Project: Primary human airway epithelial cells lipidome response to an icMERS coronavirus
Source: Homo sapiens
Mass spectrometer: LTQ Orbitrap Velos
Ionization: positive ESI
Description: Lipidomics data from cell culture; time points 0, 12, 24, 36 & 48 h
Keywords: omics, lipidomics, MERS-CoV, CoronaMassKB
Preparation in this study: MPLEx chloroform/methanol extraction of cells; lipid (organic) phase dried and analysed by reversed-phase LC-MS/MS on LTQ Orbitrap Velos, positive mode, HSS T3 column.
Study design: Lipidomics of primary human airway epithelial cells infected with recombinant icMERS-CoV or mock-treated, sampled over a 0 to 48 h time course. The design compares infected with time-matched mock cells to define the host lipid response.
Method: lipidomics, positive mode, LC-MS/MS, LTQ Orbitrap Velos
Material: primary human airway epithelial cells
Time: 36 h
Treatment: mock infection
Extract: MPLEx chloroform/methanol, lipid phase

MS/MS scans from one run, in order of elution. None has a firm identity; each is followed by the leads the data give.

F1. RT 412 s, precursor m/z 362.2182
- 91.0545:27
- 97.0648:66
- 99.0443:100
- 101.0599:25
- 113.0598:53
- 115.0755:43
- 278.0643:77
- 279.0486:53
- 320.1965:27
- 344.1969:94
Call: C17H32NO7+; most likely C17H28O7 as [M+NH4]+. No structure assigned. This scan alone may not settle the call.
Fragment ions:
- 91.0545 = C7H7+
- 97.0648 = C6H9O+
- 99.0443 = C5H7O2+
- 101.0599 = C5H9O2+
- 113.0598 = C6H9O2+
- 115.0755 = C6H11O2+

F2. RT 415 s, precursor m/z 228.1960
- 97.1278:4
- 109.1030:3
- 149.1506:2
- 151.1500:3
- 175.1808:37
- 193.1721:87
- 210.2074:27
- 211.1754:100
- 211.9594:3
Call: Composition C13H26NO2+; not identified further. This scan alone may not settle the call. Some main peaks are unassigned, so the spectrum may be mixed.

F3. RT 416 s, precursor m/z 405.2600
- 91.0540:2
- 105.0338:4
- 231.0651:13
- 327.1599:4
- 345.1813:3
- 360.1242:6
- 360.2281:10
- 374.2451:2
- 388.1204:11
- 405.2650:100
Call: By mass alone: 91.0540 C7H7+. Formula: undetermined. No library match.

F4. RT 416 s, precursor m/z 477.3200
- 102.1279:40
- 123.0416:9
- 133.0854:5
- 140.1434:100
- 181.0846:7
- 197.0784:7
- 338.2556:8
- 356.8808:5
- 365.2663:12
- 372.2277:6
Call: By mass alone: 140.1434 C9H18N+, 102.1279 C6H16N+. Formula: undetermined. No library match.

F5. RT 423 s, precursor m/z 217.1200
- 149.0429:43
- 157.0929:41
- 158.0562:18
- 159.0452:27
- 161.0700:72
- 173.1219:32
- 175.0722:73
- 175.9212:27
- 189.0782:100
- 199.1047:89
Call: Losses from the precursor: C3H6 to 175.0722. Formula: undetermined. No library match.

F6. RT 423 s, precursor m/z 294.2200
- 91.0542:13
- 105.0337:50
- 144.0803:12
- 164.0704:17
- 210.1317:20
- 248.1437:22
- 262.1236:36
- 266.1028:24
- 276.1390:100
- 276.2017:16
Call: By mass alone: 144.0803 C10H10N+, 91.0542 C7H7+. Formula: undetermined. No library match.

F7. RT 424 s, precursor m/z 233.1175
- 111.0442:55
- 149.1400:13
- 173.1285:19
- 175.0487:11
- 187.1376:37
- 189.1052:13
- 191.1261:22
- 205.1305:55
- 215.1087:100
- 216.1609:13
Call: Composition C14H17O3+; not identified further. This scan alone may not settle the call.

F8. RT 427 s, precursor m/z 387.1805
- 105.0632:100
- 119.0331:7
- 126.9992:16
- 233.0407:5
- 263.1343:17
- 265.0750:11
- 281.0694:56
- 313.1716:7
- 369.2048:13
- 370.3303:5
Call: Best ion formula, uncertain: C22H27O6+. This scan alone may not settle the call. Some main peaks are unassigned, so the spectrum may be mixed.

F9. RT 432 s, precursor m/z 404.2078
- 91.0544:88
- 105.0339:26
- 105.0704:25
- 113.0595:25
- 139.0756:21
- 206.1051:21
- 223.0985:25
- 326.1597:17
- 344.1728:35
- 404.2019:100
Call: By mass alone: 105.0704 C8H9+, 91.0544 C7H7+. Formula: undetermined. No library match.

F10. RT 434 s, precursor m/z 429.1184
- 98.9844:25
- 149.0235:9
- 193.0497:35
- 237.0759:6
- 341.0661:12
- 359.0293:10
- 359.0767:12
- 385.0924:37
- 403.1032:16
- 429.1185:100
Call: C22H21O9+; most likely C22H20O9 as [M+H]+. No structure assigned. Likely class: Carboxylic acids and derivatives.
Structure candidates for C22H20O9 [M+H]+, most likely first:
- O=C1OCCOCCOC(=O)c2ccc(cc2)C(=O)OCCOC(=O)c2ccc1cc2 (0.40)
- O=C1OCCOCCOC(=O)c2cccc(c2)C(=O)OCCOC(=O)c2cccc1c2 (0.21)
- O=C1OCCOCCOC(=O)c2ccccc2C(=O)OCCOC(=O)c2ccccc21 (0.05)
- none of these (0.34)
Fragment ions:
- 149.0235 = C8H5O3+
- 193.0497 = C10H9O4+
- 237.0759 = C12H13O5+
- 341.0661 = C18H13O7+ (C4H8O2 lost)
- 359.0767 = C18H15O8+ (C4H6O lost)
- 385.0924 = C20H17O8+ (C2H4O lost)
- 403.1032 = C20H19O9+ (C2H2 lost)
- 429.1185 = C22H21O9+ (precursor)

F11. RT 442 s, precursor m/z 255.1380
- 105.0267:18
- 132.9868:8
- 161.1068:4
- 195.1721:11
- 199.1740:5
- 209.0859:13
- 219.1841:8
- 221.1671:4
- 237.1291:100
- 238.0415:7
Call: Composition C17H19O2+; not identified further. This scan alone may not settle the call.

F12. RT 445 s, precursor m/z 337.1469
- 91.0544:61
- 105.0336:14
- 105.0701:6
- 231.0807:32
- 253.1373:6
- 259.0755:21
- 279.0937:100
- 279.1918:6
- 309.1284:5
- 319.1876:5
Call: By mass alone: 105.0701 C8H9+, 91.0544 C7H7+. Formula: undetermined. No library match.

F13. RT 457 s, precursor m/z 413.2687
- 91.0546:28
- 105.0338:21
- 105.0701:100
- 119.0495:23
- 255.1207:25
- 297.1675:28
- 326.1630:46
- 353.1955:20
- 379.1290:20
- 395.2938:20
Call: Best ion formula, uncertain: C26H37O4+.

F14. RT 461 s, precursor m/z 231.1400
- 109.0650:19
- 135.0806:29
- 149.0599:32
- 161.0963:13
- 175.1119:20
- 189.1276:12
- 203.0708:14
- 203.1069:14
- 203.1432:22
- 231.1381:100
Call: C15H19O2+; most likely C15H18O2 as [M+H]+. No structure assigned.
Fragment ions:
- 109.0650 = C7H9O+
- 135.0806 = C9H11O+ (C6H8O lost)
- 149.0599 = C9H9O2+ (C6H10 lost)
- 161.0963 = C11H13O+ (C4H6O lost)
- 175.1119 = C12H15O+ (C3H4O lost)
- 189.1276 = C13H17O+ (C2H2O lost)
- 203.1069 = C13H15O2+ (C2H4 lost)
- 203.1432 = C14H19O+ (CO lost)
- 231.1381 = C15H19O2+ (precursor)

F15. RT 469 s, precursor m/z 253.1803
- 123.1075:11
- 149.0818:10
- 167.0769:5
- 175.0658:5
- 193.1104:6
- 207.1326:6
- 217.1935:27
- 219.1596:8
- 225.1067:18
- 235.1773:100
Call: Composition C15H25O3+; not identified further. This scan alone may not settle the call. Some main peaks are unassigned, so the spectrum may be mixed.

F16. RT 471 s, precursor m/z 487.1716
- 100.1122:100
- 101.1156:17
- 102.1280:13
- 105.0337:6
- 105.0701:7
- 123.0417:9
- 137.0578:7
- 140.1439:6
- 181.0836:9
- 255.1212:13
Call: By mass alone: 140.1439 C9H18N+, 105.0701 C8H9+, 102.1280 C6H16N+, 100.1122 C6H14N+. Formula: undetermined. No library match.

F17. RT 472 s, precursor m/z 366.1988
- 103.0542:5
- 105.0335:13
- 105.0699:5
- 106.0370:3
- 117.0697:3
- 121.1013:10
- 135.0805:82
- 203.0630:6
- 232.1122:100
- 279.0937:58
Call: By mass alone: 135.0805 C9H11O+, 121.1013 C9H13+. Candidate ion formulas, none certain: C24H29ClN+ (score 0.12, explains 73%). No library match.

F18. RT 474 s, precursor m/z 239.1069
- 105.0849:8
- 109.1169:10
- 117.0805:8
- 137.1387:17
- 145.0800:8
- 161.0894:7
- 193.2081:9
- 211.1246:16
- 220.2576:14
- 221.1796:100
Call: Composition C16H15O2+; not identified further. This scan alone may not settle the call. Some main peaks are unassigned, so the spectrum may be mixed.

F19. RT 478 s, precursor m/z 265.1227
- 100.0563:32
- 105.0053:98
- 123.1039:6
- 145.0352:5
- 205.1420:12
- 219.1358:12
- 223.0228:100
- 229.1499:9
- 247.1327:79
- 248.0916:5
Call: Composition C18H17O2+; not identified further. This scan alone may not settle the call. Some main peaks are unassigned, so the spectrum may be mixed.

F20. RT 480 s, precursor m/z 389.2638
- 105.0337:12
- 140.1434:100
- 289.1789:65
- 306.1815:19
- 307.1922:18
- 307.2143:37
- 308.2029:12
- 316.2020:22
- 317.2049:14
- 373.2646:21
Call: By mass alone: 140.1434 C9H18N+. Candidate ion formulas, none certain: C19H37N2O6+ (score 0.11, explains 55%). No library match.

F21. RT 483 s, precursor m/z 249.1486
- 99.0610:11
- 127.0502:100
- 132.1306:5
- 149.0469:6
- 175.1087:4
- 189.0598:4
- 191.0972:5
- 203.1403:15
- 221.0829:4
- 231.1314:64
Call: Composition C15H21O3+; not identified further. This scan alone may not settle the call. Some main peaks are unassigned, so the spectrum may be mixed.

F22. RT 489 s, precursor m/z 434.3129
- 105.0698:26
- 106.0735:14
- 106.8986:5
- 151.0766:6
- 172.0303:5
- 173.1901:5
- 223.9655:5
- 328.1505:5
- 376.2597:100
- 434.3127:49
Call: By mass alone: 105.0698 C8H9+. Formula: undetermined. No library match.

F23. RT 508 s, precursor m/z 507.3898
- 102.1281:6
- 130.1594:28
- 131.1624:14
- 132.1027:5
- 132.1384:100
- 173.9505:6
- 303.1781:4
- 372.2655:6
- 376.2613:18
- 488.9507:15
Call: By mass alone: 132.1384 C7H18NO+, 130.1594 C8H20N+, 102.1281 C6H16N+. Candidate ion formulas, none certain: C28H51N4O4+ (score 0.15, explains 57%). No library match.

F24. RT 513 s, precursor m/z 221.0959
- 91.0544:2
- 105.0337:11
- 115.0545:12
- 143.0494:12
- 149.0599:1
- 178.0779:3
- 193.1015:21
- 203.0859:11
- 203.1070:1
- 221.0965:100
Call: C16H13O+; most likely C16H12O as [M+H]+. No structure assigned.
Structure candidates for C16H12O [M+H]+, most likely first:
- 2,5-diphenylfuran, c1ccc(-c2ccc(-c3ccccc3)o2)cc1 (0.45)
- none of these (0.55)
Fragment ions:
- 91.0544 = C7H7+
- 105.0337 = C7H5O+
- 115.0545 = C9H7+
- 143.0494 = C10H7O+ (C6H6 lost)
- 178.0779 = C14H10+•
- 193.1015 = C15H13+ (CO lost)
- 203.0859 = C16H11+ (H2O lost)
- 221.0965 = C16H13O+ (precursor)

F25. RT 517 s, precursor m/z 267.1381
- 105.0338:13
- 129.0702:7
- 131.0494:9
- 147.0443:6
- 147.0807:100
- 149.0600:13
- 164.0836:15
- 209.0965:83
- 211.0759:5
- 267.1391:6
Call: Candidate ion formulas, none certain: C18H19O2+ (score 0.88, explains 91%). If C18H19O2+: assigned ions: 211.0759 C14H11O2+, 209.0965 C15H13O+, 149.0600 C9H9O2+, 147.0807 C10H11O+, 147.0443 C9H7O2+, 131.0494 C9H7O+, 129.0702 C10H9+, 105.0338 C7H5O+. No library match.

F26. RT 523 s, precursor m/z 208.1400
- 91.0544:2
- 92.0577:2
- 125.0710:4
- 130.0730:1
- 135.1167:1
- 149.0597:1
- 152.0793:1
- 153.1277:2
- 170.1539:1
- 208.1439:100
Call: Formula: undetermined. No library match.

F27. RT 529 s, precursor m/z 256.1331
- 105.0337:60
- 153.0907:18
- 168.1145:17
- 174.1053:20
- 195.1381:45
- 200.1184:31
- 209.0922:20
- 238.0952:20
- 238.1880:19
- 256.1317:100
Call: Best ion formula, uncertain: C16H18NO2+.

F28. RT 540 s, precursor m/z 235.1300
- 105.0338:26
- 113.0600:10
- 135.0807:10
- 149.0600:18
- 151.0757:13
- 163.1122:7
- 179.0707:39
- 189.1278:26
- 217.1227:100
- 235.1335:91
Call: C14H19O3+; most likely C14H18O3 as [M+H]+. No structure assigned.
Fragment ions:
- 105.0338 = C7H5O+
- 113.0600 = C6H9O2+
- 135.0807 = C9H11O+
- 149.0600 = C9H9O2+ (C5H10O lost)
- 151.0757 = C9H11O2+ (C5H8O lost)
- 163.1122 = C11H15O+ (C3H4O2 lost)
- 179.0707 = C10H11O3+ (C4H8 lost)
- 189.1278 = C13H17O+ (CH2O2 lost)
- 217.1227 = C14H17O2+ (H2O lost)
- 235.1335 = C14H19O3+ (precursor)

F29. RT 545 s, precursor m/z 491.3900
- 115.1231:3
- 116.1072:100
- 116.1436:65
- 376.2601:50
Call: By mass alone: 116.1436 C7H18N+, 116.1072 C6H14NO+. Formula: undetermined. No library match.

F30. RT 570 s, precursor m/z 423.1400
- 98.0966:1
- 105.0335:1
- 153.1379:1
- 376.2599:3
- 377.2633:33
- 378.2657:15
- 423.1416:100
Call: Best ion formula, uncertain: C22H24NaO7+. This ion alone may not settle the call.

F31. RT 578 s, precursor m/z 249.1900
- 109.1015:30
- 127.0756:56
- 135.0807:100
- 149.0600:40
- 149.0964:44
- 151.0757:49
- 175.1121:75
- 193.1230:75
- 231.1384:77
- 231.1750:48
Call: Formula: undetermined. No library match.

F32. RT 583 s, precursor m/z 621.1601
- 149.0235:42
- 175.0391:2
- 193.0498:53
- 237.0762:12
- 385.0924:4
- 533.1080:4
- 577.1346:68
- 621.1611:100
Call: Best ion formula, uncertain: C32H29O13+. This ion alone may not settle the call.
Fragment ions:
- 149.0235 = C8H5O3+
- 193.0498 = C10H9O4+
- 237.0762 = C12H13O5+
- 385.0924 = C20H17O8+
- 533.1080 = C28H21O11+ (C4H8O2 lost)
- 577.1346 = C30H25O12+ (C2H4O lost)
- 621.1611 = C32H29O13+ (precursor)

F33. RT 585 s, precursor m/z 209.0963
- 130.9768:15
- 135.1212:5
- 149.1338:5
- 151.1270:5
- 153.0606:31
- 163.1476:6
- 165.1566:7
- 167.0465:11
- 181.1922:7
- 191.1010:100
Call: Composition C15H13O+; not identified further. This scan alone may not settle the call. Some main peaks are unassigned, so the spectrum may be mixed.

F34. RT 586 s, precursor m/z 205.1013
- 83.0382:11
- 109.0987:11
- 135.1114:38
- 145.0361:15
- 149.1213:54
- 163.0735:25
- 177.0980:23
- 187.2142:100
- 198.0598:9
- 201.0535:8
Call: Best ion formula, uncertain: C16H13+. This ion alone may not settle the call. Some main peaks are unassigned, so the spectrum may be mixed.
